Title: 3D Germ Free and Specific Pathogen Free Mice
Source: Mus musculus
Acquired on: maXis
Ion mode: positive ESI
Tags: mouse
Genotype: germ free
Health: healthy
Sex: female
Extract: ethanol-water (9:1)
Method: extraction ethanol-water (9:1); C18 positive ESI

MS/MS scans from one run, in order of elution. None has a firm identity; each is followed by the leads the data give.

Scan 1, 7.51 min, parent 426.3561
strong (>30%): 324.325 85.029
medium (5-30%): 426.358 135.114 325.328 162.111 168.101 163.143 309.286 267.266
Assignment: Ion formula probably C25H48NO4+. This scan alone may not settle the call. (p = 0.79).
Assigned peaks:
- 426.358: C25H48NO4+ precursor
- 324.325: C21H42NO+
- 85.029: C4H5O2+

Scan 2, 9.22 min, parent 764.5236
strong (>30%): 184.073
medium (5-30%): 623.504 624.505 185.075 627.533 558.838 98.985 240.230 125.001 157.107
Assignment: Ion formula probably C43H75NO8P+. Likely class: Glycerophospholipids. (p = 0.86).
Assigned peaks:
- 627.533: C41H71O4+
- 623.504: C41H67O4+
- 184.073: C5H15NO4P+

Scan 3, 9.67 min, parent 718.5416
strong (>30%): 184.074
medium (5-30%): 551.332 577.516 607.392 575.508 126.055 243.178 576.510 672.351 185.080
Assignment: Ion formula probably C39H77NO8P+. Likely class: Glycerophospholipids. This scan alone may not settle the call. (p = 0.88).
Assigned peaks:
- 577.516: C37H69O4+
- 576.510: C33H71NO4P+
- 184.074: C5H15NO4P+
- 126.055: C6H8NO2+

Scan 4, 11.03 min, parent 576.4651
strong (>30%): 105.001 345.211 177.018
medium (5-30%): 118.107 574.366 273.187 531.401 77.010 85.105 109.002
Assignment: Ion formula probably C32H66NO5S+.
